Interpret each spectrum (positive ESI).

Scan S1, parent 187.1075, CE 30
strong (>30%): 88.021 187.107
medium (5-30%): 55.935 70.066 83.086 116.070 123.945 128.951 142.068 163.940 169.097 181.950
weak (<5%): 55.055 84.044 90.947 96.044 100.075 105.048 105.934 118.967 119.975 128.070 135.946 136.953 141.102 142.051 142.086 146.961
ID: Ion formula probably C8H15N2O3+. The spectrum may be mixed. Elutes at 73 s.

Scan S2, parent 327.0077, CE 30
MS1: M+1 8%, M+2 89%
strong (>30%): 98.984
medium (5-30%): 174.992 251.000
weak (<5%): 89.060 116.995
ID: Ion formula probably C9H19Cl3O4P+. Class: Organic phosphoric acids and derivatives. Elutes at 71 s.
Structure candidates for C9H18Cl3O4P [M+H]+, most likely first: 30% Tris(1-chloro-2-propyl)phosphate, CC(CCl)OP(=O)(OC(C)CCl)OC(C)CCl | 4% Tris(2-chloropropyl) phosphate, CC(Cl)COP(=O)(OCC(C)Cl)OCC(C)Cl | 66% none of these

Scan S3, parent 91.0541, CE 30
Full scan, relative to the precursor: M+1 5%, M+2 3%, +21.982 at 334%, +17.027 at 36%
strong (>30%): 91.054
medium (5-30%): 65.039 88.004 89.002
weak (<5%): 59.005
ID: Ion formula probably C7H7+. Elutes at 72 s.

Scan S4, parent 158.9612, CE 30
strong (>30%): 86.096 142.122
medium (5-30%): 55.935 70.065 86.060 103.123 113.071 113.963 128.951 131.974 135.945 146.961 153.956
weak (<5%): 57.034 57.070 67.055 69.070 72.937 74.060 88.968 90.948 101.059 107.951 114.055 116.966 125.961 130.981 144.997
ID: Probably not a sample metabolite as such: iron adduct ion, FeC3H5NO3+. A better scan would help confirm this. The spectrum may be mixed. Elutes at 71 s.

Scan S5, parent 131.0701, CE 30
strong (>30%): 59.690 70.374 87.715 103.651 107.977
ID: Ion formula probably C6H11O3+. A better scan would help confirm this. Some main peaks are unassigned, so the spectrum may be mixed. The spectrum may be mixed. Elutes at 72 s.

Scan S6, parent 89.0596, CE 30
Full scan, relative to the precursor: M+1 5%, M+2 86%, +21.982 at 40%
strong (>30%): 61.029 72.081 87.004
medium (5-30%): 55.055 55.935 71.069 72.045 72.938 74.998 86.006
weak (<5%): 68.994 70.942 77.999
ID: Ion formula C4H9O2+; adduct and structure open. A better scan would help confirm this. Some main peaks are unassigned, so the spectrum may be mixed. Elutes at 72 s.

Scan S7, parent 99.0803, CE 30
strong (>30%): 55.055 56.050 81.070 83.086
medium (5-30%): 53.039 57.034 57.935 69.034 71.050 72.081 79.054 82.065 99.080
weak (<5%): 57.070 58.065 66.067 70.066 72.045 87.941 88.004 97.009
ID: C6H11O+; most likely C6H10O as [M+H]+. No structure assigned. The spectrum may be mixed. Elutes at 71 s.

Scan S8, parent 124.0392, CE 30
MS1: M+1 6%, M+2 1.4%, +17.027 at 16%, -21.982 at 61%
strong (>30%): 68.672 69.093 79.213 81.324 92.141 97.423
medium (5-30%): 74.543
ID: Ion formula probably C6H6NO2+. A better scan would help confirm this. Some main peaks are unassigned, so the spectrum may be mixed. Elutes at 70 s.

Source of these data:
Instrument: Thermo Scientific Q Exactive Plus
